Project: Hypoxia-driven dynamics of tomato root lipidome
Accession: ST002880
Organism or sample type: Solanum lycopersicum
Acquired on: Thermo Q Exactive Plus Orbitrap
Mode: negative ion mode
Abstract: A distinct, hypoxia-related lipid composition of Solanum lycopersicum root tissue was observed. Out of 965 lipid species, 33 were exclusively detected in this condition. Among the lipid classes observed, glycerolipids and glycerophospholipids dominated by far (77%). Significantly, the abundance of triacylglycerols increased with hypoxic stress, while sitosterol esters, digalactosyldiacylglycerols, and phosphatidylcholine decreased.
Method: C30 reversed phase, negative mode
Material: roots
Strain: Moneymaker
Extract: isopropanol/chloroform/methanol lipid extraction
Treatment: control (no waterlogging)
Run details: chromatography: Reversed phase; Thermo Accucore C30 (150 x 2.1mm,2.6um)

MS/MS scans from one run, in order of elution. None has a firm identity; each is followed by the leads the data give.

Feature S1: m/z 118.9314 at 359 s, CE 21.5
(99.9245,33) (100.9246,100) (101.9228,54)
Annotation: Reads as inorganic or metal-containing ion. Estimated probability 0.80. The spectrum may be mixed.

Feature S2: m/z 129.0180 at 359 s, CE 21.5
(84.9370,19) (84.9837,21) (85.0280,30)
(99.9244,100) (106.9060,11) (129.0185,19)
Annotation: Reads as inorganic or metal-containing ion. Estimated probability 0.80. The spectrum may be mixed.

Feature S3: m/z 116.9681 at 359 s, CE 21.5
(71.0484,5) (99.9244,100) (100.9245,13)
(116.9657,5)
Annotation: Reads as inorganic or metal-containing ion. Estimated probability 0.80. The spectrum may be mixed.
